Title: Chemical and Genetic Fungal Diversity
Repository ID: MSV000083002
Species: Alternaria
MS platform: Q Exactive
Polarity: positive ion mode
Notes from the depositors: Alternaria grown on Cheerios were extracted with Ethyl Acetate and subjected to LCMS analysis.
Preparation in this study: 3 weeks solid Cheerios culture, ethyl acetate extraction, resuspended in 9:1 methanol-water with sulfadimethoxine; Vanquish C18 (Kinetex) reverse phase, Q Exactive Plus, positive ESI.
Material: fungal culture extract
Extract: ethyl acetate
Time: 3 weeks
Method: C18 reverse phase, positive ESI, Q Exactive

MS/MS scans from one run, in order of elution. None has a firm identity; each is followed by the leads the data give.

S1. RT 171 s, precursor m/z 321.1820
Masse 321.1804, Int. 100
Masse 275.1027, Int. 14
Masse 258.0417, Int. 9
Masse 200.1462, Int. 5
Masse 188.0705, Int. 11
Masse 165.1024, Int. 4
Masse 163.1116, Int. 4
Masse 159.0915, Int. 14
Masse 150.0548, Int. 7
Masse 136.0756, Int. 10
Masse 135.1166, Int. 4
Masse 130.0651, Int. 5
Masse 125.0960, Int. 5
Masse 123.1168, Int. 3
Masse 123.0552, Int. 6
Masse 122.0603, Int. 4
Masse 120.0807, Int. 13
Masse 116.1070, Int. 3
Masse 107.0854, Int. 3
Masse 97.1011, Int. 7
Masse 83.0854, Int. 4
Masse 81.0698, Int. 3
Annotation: Fragments with one fitting formula: 165.1024 C9H13N2O+, 163.1116 C11H15O+, 159.0915 C10H11N2+, 136.0756 C8H10NO+, 135.1166 C10H15+, 130.0651 C9H8N+, 125.0960 C8H13O+, 123.1168 C9H15+, 123.0552 C6H7N2O+, 122.0603 C7H8NO+, 120.0807 C8H10N+, 116.1070 C6H14NO+, 107.0854 C8H11+, 97.1011 C7H13+, 83.0854 C6H11+, 81.0698 C6H9+. Commonly read as 159.0915 (tryptophan immonium), 136.0756 (tyrosine immonium), 130.0651 (indole methylene), though other structures fit.

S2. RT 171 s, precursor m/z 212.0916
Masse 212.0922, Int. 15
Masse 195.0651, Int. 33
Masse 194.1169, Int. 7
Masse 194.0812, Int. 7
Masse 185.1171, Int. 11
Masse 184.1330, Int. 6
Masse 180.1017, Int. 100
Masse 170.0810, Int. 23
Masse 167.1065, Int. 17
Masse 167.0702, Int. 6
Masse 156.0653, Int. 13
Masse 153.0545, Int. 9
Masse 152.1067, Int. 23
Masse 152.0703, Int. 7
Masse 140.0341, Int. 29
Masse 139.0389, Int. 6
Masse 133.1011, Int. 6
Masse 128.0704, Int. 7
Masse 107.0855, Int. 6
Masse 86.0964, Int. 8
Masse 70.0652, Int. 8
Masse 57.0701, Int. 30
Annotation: The ion is C10H14NO4+. (p = 1.00).
Peaks: m/z 212.0922 precursor | m/z 195.0651 C10H11O4+ (NH3 lost) | m/z 194.0812 C10H12NO3+ (H2O lost) | m/z 170.0810 C8H12NO3+ (C2H2O lost) | m/z 167.0702 C9H11O3+ (CH3NO lost) | m/z 156.0653 C7H10NO3+ (C3H4O lost) | m/z 153.0545 C8H9O3+ (C2H5NO lost) | m/z 152.0703 C8H10NO2+ (C2H4O2 lost) | m/z 140.0341 C6H6NO3+ (C4H8O lost) | m/z 139.0389 C7H7O3+ (C3H7NO lost) | m/z 128.0704 C6H10NO2+ (C4H4O2 lost) | m/z 107.0855 C8H11+ (C2H3NO4 lost) | m/z 70.0652 C4H8N+ (C6H6O4 lost) | m/z 57.0701 C4H9+ (C6H5NO4 lost)

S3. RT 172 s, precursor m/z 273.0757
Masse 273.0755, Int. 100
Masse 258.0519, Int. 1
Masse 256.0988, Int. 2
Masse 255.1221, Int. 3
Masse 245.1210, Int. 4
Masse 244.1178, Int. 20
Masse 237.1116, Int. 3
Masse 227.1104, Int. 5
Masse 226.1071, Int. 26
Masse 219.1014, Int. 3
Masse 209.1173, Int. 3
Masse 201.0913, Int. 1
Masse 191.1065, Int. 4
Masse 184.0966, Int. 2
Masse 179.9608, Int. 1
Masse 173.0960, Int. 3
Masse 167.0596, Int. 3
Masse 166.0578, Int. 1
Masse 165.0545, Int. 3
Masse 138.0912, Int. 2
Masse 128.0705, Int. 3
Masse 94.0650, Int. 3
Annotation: Tentative composition C15H13O5+.

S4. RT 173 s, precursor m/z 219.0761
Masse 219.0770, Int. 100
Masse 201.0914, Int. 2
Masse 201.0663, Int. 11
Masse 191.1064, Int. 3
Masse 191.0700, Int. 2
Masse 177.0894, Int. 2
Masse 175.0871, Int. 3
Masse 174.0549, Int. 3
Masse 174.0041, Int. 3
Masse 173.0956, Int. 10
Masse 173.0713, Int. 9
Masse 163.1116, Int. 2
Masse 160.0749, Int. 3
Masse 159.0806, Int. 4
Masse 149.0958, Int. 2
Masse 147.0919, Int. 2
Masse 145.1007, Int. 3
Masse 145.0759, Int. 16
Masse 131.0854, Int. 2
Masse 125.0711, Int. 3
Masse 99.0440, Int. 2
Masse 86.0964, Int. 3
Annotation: Likely formula C11H10N2O3 ([M+H]+, ion C11H11N2O3+). (p = 0.79).
Peaks: m/z 219.0770 precursor | m/z 201.0663 C11H9N2O2+ (H2O lost) | m/z 175.0871 C10H11N2O+ (CO2 lost) | m/z 174.0549 C10H8NO2+ (CH3NO lost) | m/z 173.0713 C10H9N2O+ (CH2O2 lost) | m/z 160.0749 C10H10NO+ (CHNO2 lost) | m/z 147.0919 C9H11N2+ (C2O3 lost) | m/z 145.0759 C9H9N2+ (C2H2O3 lost) | m/z 131.0854 C10H11+ (CN2O3 lost) | m/z 99.0440 C5H7O2+ (C6H4N2O lost)

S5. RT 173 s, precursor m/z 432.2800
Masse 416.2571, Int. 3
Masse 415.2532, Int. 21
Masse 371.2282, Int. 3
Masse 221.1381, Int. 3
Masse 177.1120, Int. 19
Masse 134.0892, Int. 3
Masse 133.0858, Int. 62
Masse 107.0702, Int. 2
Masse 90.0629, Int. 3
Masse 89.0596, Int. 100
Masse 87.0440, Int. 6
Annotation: Likely Nonaethylene glycol, OCCOCCOCCOCCOCCOCCOCCOCCOCCO (C18H38O10, [M+NH4]+). (p = 0.88).
Peaks: m/z 415.2532 C18H39O10+ (NH3 lost) | m/z 177.1120 C8H17O4+ (*CCOCCOCCOCCO) | m/z 133.0858 C6H13O3+ (*CCOCCOCCO) | m/z 89.0596 C4H9O2+ (*CCOCCO) | m/z 87.0440 C4H7O2+
Structure candidates for C18H38O10 [M+NH4]+, most likely first: Nonaethylene glycol, OCCOCCOCCOCCOCCOCCOCCOCCOCCO 0.88 | something else 0.12

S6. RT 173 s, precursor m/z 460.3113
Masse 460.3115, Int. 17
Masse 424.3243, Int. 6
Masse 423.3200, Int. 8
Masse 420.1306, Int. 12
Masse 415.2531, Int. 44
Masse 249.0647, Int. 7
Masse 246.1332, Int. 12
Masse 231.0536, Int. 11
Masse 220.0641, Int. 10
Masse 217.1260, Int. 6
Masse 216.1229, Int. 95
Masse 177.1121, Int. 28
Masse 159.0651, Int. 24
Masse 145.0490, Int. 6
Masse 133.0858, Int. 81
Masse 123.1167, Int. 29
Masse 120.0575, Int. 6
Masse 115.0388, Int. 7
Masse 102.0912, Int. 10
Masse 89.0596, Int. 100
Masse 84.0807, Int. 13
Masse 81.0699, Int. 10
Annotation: Tentative composition C20H46NO10+. This scan alone may not settle the call. (p = 0.87).
Peaks: m/z 460.3115 precursor | m/z 415.2531 C18H39O10+ (C2H7N lost) | m/z 246.1332 C11H20NO5+ | m/z 216.1229 C10H18NO4+ | m/z 177.1121 C8H17O4+ | m/z 159.0651 C7H11O4+ | m/z 145.0490 C6H9O4+ | m/z 133.0858 C6H13O3+ | m/z 123.1167 C9H15+ | m/z 115.0388 C5H7O3+ | m/z 89.0596 C4H9O2+ | m/z 81.0699 C6H9+

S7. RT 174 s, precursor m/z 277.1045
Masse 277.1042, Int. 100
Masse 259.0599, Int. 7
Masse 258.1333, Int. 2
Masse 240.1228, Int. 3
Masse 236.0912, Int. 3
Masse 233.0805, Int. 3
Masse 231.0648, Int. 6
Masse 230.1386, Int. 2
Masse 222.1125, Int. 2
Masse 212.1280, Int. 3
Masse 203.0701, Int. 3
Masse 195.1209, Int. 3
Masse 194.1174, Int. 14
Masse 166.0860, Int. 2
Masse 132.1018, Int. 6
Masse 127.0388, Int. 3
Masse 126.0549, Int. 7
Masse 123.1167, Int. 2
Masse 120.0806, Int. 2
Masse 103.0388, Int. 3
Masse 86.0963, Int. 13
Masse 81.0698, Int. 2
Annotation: Fragments with one fitting formula: 132.1018 C6H14NO2+, 127.0388 C6H7O3+, 126.0549 C6H8NO2+, 123.1167 C9H15+, 120.0806 C8H10N+, 103.0388 C4H7O3+, 86.0963 C5H12N+, 81.0698 C6H9+. Commonly read as 120.0806 (phenylalanine immonium), 86.0963 (leucine or isoleucine immonium), though other structures fit.

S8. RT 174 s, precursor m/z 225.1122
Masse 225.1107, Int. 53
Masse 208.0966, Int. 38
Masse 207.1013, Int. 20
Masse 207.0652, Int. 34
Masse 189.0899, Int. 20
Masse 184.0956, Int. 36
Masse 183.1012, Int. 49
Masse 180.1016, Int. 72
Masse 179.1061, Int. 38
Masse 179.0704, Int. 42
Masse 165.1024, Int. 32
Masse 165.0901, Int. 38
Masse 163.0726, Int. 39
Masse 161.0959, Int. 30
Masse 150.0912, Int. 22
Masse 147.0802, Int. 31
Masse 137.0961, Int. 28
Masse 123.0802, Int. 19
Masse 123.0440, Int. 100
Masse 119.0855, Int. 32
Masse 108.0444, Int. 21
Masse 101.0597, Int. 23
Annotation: Likely formula C12H16O4 ([M+H]+, ion C12H17O4+). (p = 0.83).
Peaks: m/z 225.1107 precursor | m/z 207.1013 C12H15O3+ (H2O lost) | m/z 183.1012 C10H15O3+ (C2H2O lost) | m/z 179.1061 C11H15O2+ (CH2O2 lost) | m/z 179.0704 C10H11O3+ (C2H6O lost) | m/z 165.0901 C10H13O2+ (C2H4O2 lost) | m/z 161.0959 C11H13O+ (CH2O2 + H2O lost) | m/z 147.0802 C10H11O+ (C2H6O3 lost) | m/z 137.0961 C9H13O+ (C3H4O3 lost) | m/z 123.0802 C8H11O+ (C4H6O3 lost) | m/z 123.0440 C7H7O2+ (C5H10O2 lost) | m/z 119.0855 C9H11+ (C3H6O4 lost) | m/z 101.0597 C5H9O2+ (C7H8O2 lost)

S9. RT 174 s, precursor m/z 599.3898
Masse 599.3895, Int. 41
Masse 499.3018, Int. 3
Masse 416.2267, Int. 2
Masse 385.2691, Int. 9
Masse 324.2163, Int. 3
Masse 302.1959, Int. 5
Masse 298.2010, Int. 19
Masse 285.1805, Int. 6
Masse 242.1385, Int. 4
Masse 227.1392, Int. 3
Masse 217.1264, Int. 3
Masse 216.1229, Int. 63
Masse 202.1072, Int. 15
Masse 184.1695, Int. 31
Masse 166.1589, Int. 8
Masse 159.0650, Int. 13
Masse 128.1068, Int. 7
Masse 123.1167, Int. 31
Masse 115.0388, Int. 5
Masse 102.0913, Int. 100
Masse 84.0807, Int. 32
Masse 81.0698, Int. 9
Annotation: Candidate ion formulas, none certain: C31H55N2O9+, score 0.67. Under C31H55N2O9+: peaks explained: 385.2691 C20H37N2O5+, 302.1959 C15H28NO5+, 298.2010 C16H28NO4+, 285.1805 C14H25N2O4+, 242.1385 C12H20NO4+, 216.1229 C10H18NO4+, 202.1072 C9H16NO4+, 184.1695 C11H22NO+, 166.1589 C11H20N+, 159.0650 C7H11O4+, 128.1068 C7H14NO+, 123.1167 C9H15+, 115.0388 C5H7O3+, 102.0913 C5H12NO+, 84.0807 C5H10N+, 81.0698 C6H9+.

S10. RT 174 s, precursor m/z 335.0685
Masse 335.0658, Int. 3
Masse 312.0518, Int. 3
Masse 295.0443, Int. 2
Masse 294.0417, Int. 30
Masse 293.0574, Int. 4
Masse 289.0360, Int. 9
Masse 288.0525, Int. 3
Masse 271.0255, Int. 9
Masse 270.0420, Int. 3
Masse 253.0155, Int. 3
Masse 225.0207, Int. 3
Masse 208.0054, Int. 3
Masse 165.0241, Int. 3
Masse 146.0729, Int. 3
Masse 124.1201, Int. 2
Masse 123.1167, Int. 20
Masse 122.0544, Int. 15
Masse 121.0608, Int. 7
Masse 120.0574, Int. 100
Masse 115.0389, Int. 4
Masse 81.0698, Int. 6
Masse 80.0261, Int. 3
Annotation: Fragments with one fitting formula: 123.1167 C9H15+, 81.0698 C6H9+.

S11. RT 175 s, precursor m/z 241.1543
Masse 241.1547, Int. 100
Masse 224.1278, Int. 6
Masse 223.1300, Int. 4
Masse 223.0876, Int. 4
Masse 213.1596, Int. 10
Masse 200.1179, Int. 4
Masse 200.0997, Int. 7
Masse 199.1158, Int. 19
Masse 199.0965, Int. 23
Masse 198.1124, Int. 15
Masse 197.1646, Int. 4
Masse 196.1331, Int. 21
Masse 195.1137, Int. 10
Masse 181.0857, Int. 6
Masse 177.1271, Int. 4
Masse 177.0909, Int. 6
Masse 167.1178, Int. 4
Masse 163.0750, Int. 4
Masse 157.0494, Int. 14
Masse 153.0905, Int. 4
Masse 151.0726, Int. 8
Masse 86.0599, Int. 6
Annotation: Tentative composition C12H21N2O3+. (p = 0.77).
Peaks: m/z 241.1547 precursor | m/z 224.1278 C12H18NO3+ (NH3 lost) | m/z 213.1596 C11H21N2O2+ (CO lost) | m/z 198.1124 C10H16NO3+ (C2H5N lost) | m/z 197.1646 C11H21N2O+ (CO2 lost) | m/z 196.1331 C11H18NO2+ (CH3NO lost) | m/z 195.1137 C10H15N2O2+ (C2H6O lost) | m/z 181.0857 C10H13O3+ (C2H8N2 lost) | m/z 177.0909 C11H13O2+ (CH8N2O lost) | m/z 167.1178 C9H15N2O+ (C3H6O2 lost) | m/z 163.0750 C10H11O2+ (C2H10N2O lost) | m/z 153.0905 C9H13O2+ (C3H8N2O lost) | m/z 86.0599 C4H8NO+ (C8H13NO2 lost)

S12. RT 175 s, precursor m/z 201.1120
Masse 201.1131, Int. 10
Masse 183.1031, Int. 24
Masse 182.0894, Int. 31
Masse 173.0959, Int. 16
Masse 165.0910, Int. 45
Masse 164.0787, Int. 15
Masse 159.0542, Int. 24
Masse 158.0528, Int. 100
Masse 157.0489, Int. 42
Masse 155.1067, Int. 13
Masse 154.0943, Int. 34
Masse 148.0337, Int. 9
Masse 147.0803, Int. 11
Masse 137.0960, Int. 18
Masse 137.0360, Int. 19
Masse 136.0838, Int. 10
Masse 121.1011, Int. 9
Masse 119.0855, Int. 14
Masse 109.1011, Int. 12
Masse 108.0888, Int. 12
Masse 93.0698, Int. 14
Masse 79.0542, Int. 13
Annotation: Likely formula C10H16O4 ([M+H]+, ion C10H17O4+).

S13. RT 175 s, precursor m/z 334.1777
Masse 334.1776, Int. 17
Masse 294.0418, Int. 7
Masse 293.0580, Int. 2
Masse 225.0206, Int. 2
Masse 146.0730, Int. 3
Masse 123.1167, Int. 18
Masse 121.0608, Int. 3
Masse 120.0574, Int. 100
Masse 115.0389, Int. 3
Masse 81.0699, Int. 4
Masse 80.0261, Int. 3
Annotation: Likely formula C16H28ClNO4 ([M+H]+, ion C16H29ClNO4+). (p = 0.76).
Peaks: m/z 334.1776 precursor | m/z 123.1167 C9H15+ | m/z 120.0574 C5H11ClN+ | m/z 81.0699 C6H9+
Structure candidates for C16H28ClNO4 [M+H]+, most likely first: CC1(C)CC(OC(=O)CCCC(=O)O)CC(C)(C)N1CCCl (in silico) 0.14 | something else 0.86

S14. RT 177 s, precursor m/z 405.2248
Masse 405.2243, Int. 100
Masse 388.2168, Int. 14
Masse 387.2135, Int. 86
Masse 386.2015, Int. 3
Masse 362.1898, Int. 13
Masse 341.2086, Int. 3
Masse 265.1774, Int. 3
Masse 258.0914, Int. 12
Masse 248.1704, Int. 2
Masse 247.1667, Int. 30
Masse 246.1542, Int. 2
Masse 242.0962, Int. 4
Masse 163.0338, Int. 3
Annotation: Tentative composition C21H34NaO6+. This scan alone may not settle the call. (p = 0.78).
Peaks: m/z 405.2243 precursor | m/z 387.2135 C21H32NaO5+ (H2O lost) | m/z 247.1667 C14H24NaO2+ (C7H10O4 lost)

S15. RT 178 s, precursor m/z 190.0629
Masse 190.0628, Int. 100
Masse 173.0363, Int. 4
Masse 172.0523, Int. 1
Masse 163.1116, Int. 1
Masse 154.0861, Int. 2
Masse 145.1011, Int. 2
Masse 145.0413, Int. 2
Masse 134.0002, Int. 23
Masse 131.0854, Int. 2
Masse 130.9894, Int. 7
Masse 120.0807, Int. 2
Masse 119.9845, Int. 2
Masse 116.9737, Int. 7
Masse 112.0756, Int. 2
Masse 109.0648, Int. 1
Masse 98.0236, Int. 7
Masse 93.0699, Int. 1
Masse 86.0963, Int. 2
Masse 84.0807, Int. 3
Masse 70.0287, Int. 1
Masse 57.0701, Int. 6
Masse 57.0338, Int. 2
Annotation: Likely formula C8H12ClNO2 ([M+H]+, ion C8H13ClNO2+). (p = 0.86).
Peaks: m/z 190.0628 precursor | m/z 173.0363 C8H10ClO2+ (NH3 lost) | m/z 154.0861 C8H12NO2+ (HCl lost) | m/z 145.0413 C7H10ClO+ (CH3NO lost) | m/z 134.0002 C4H5ClNO2+ (C4H8 lost) | m/z 130.9894 C5H4ClO2+ (C3H9N lost) | m/z 120.0807 C8H10N+ (H3ClO2 lost) | m/z 119.9845 C3H3ClNO2+ (C5H10 lost) | m/z 116.9737 C4H2ClO2+ (C4H11N lost) | m/z 112.0756 C6H10NO+ (C2H3ClO lost) | m/z 98.0236 C4H4NO2+ (C4H9Cl lost) | m/z 93.0699 C7H9+ (CH4ClNO2 lost) | m/z 86.0963 C5H12N+ (C3HClO2 lost) | m/z 84.0807 C5H10N+ (C3H3ClO2 lost) | m/z 70.0287 C3H4NO+ (C5H9ClO lost) | m/z 57.0701 C4H9+ (C4H4ClNO2 lost) | m/z 57.0338 C3H5O+ (C5H8ClNO lost)

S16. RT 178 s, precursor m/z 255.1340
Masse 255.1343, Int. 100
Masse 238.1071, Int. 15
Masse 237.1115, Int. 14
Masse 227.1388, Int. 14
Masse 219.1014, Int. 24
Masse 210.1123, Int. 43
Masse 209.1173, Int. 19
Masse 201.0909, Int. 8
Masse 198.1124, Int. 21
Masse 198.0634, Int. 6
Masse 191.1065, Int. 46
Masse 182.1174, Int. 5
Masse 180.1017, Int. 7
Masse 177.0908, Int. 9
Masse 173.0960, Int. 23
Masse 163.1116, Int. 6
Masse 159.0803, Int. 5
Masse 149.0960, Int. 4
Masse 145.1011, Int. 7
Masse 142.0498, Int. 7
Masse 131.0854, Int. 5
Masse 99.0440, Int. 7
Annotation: Likely formula C12H18N2O4 ([M+H]+, ion C12H19N2O4+). (p = 0.86).
Peaks: m/z 255.1343 precursor | m/z 238.1071 C12H16NO4+ (NH3 lost) | m/z 227.1388 C11H19N2O3+ (CO lost) | m/z 210.1123 C11H16NO3+ (CH3NO lost) | m/z 198.1124 C10H16NO3+ (C2H3NO lost) | m/z 198.0634 C8H10N2O4+• | m/z 182.1174 C10H16NO2+ (C2H3NO2 lost) | m/z 180.1017 C10H14NO2+ (C2H5NO2 lost) | m/z 177.0908 C11H13O2+ (CH6N2O2 lost) | m/z 163.1116 C11H15O+ (CH4N2O3 lost) | m/z 159.0803 C11H11O+ (CH8N2O3 lost) | m/z 149.0960 C10H13O+ (C2H6N2O3 lost) | m/z 145.1011 C11H13+ (CH6N2O4 lost) | m/z 142.0498 C6H8NO3+ (C6H11NO lost) | m/z 131.0854 C10H11+ (C2H8N2O4 lost) | m/z 99.0440 C5H7O2+ (C7H12N2O2 lost)

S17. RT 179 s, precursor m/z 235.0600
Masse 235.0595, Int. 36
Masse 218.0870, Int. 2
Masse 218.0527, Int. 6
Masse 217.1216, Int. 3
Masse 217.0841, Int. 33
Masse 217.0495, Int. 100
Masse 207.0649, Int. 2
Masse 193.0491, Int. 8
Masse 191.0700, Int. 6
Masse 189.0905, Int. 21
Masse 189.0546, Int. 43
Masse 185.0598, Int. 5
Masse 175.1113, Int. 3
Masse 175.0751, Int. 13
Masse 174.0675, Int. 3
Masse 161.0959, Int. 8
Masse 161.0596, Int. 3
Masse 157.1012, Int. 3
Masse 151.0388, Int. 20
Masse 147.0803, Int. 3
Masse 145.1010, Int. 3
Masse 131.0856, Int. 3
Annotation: Likely formula C12H10O5 ([M+H]+, ion C12H11O5+). (p = 0.79).
Peaks: m/z 235.0595 precursor | m/z 217.0495 C12H9O4+ (H2O lost) | m/z 193.0491 C10H9O4+ (C2H2O lost) | m/z 191.0700 C11H11O3+ (CO2 lost) | m/z 189.0546 C11H9O3+ (CH2O2 lost) | m/z 151.0388 C8H7O3+ (C4H4O2 lost)

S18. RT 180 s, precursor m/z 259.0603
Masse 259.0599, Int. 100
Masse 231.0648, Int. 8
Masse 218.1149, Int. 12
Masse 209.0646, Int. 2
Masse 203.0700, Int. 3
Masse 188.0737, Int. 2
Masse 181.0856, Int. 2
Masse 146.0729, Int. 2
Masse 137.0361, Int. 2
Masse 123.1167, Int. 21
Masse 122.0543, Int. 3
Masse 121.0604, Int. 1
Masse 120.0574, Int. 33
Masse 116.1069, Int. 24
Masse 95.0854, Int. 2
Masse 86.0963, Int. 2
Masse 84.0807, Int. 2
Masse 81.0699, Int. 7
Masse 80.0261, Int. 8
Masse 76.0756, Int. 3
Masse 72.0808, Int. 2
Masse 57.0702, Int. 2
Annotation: The ion is C14H11O5+. This scan alone may not settle the call.

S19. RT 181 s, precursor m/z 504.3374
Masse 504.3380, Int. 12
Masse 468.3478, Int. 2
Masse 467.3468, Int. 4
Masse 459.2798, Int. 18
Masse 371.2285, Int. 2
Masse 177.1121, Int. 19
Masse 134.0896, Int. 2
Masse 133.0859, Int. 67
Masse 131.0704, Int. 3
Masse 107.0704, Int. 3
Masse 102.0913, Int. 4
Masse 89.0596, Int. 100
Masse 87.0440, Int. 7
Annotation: [M+NH4]+ of C22H46O11; best candidate, uncertain: CCOCCOCCOCCOCCOCCOCCOCCOCCOCCOCCO. (p = 0.64).
Peaks: m/z 504.3380 precursor | m/z 459.2798 C20H43O11+ (C2H7N lost) | m/z 177.1121 C8H17O4+ | m/z 133.0859 C6H13O3+ | m/z 89.0596 C4H9O2+ | m/z 87.0440 C4H7O2+
Structure candidates for C22H46O11 [M+NH4]+, most likely first: CCOCCOCCOCCOCCOCCOCCOCCOCCOCCOCCO 0.64 | OCCOCCOCCOCCOCCCCOCCOCCOCCOCCOCCO 0.03 | something else 0.33

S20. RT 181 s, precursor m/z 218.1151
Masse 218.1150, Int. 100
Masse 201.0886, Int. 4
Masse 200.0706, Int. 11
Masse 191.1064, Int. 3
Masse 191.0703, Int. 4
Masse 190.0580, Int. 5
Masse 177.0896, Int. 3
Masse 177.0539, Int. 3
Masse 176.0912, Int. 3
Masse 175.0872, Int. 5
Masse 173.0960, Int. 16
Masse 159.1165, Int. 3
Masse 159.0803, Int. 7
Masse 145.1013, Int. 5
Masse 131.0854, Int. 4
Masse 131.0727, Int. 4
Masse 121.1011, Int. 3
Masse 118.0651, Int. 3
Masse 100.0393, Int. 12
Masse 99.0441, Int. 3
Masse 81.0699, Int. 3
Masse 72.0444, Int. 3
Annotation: The ion is C11H17NNaO2+. Another ion of the same compound would help confirm this.

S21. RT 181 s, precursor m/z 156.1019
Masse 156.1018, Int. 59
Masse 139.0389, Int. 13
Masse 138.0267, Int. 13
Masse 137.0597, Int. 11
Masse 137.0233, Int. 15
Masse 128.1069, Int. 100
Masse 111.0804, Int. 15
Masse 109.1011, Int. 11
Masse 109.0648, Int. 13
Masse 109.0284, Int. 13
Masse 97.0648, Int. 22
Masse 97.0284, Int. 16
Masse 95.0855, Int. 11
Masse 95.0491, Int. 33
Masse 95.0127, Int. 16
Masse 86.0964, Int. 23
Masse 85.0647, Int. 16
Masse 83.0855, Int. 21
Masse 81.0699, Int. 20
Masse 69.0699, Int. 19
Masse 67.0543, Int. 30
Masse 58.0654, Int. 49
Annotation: Tentatively Bemegride, CCC1(C)CC(=O)NC(=O)C1 or a related isomer (C8H13NO2, [M+H]+). (p = 0.56).
Peaks: m/z 156.1018 precursor | m/z 128.1069 C7H14NO+ (CO lost) | m/z 111.0804 C7H11O+ (CH3NO lost) | m/z 109.0648 C7H9O+ (CH5NO lost) | m/z 97.0648 C6H9O+ (C2H5NO lost) | m/z 97.0284 C5H5O2+ (C3H9N lost) | m/z 95.0855 C7H11+ (CH3NO2 lost) | m/z 95.0491 C6H7O+ (C2H7NO lost) | m/z 86.0964 C5H12N+ (C3H2O2 lost) | m/z 85.0647 C5H9O+ (C3H5NO lost) | m/z 83.0855 C6H11+ (C2H3NO2 lost) | m/z 81.0699 C6H9+ (C2H5NO2 lost) | m/z 69.0699 C5H9+ (C3H5NO2 lost) | m/z 67.0543 C5H7+ (C3H7NO2 lost) | m/z 58.0654 C3H8N+ (C5H6O2 lost)
Structure candidates for C8H13NO2 [M+H]+, most likely first: Bemegride, CCC1(C)CC(=O)NC(=O)C1 0.35 | 3,3-diethylpyrrolidine-2,5-dione, CCC1(CC)CC(=O)NC1=O 0.05 | something else 0.60

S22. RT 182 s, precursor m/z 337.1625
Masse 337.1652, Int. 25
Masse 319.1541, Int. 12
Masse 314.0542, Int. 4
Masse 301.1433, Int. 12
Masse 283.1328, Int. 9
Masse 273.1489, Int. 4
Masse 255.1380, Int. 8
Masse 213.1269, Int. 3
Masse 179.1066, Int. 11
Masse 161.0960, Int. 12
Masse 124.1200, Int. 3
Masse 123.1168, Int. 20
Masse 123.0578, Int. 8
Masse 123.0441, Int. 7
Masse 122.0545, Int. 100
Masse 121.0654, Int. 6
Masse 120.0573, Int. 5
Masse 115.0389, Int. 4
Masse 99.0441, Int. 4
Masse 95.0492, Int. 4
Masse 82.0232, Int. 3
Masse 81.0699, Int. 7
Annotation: Fragments with one fitting formula: 123.1168 C9H15+, 123.0441 C7H7O2+, 81.0699 C6H9+.
